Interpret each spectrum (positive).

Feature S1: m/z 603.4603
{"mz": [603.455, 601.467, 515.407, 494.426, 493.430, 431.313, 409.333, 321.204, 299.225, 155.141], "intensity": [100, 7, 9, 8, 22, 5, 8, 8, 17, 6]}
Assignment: Best ion formula, uncertain: C35H64NaO6+. This scan alone may not settle the call. Retention time: 11.8 min.

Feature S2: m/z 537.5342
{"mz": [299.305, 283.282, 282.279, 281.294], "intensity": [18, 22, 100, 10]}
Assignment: [M+H]+ of C34H68N2O2; a weak lead is N-[2-(hexadecanoylamino)ethyl]hexadecanamide, CCCCCCCCCCCCCCCC(=O)NCCNC(=O)CCCCCCCCCCCCCCC or something close to it. Class: Fatty Acyls. Retention time: 11.9 min.
Candidates for C34H68N2O2 [M+H]+, with the chance of each: N-[2-(hexadecanoylamino)ethyl]hexadecanamide, CCCCCCCCCCCCCCCC(=O)NCCNC(=O)CCCCCCCCCCCCCCC 0.68; none of these 0.32
Peaks: 299.305 = C18H39N2O+; 282.279 = C18H36NO+; 281.294 = C18H37N2+

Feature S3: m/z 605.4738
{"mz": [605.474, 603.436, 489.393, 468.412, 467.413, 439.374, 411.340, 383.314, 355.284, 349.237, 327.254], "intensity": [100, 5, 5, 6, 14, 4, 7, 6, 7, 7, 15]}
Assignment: Best ion formula, uncertain: C35H66NaO6+. Retention time: 12.3 min.
Peaks: 605.474 = C35H66NaO6+ precursor; 489.393 = C29H54NaO4+; 411.340 = C23H48NaO4+; 355.284 = C21H39O4+; 327.254 = C19H35O4+

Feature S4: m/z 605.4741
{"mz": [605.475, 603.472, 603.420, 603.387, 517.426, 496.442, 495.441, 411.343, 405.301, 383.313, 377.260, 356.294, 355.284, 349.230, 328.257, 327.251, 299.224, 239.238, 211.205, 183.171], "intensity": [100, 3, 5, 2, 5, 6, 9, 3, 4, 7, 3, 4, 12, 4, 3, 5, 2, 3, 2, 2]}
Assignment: Likely formula C35H66O6 ([M+Na]+, ion C35H66NaO6+). Class: Glycerolipids. This scan alone may not settle the call. Retention time: 12.4 min.
Peaks: 517.426 = C33H57O4+ loss of C2H9NaO2; 495.441 = C31H59O4+; 355.284 = C21H39O4+; 239.238 = C16H31O+; 211.205 = C14H27O+

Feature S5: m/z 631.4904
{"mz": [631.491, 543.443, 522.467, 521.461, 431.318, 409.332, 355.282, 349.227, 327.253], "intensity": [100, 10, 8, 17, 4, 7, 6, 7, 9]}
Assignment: Composition C37H68NaO6+; not identified further. This scan alone may not settle the call. Retention time: 12.5 min.

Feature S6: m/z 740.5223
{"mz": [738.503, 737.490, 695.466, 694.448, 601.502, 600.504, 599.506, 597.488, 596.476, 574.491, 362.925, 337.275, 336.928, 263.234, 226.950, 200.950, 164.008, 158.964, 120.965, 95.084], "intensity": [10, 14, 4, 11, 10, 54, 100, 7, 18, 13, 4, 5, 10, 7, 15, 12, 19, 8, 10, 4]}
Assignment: Composition C41H75NO8P+; not identified further. Retention time: 13.2 min.

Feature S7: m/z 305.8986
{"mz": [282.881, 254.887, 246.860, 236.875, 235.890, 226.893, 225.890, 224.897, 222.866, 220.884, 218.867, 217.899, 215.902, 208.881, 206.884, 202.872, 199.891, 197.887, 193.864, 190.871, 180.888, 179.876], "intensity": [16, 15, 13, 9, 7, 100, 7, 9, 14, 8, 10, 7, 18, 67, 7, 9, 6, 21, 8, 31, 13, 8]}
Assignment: Likely inorganic or metal-containing ion. Retention time: 13.3 min.

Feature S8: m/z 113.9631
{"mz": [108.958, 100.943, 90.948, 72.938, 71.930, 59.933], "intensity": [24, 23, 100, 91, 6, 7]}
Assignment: Likely inorganic or metal-containing ion. Retention time: 13.3 min.

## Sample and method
Source given for the study: food metagenome
Mass spectrometer: maXis
Preparation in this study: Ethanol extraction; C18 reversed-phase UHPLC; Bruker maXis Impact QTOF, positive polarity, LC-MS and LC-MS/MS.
Extract: ethanol
Food: spinach salad
Method: C18 RP-UHPLC, maXis Impact, positive mode
Material: food
Setting: New York food
Study: UrbanizationGradient Foods
